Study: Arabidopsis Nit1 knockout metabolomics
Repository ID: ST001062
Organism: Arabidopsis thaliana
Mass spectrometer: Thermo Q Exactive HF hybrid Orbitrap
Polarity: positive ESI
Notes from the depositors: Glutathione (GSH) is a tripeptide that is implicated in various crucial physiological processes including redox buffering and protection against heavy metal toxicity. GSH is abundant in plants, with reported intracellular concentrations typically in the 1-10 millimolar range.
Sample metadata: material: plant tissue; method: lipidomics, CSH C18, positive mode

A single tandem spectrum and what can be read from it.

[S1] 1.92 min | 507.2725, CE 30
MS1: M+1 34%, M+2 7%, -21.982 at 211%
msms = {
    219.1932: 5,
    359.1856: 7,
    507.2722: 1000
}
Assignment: Tentative composition C29H40NaO6+.
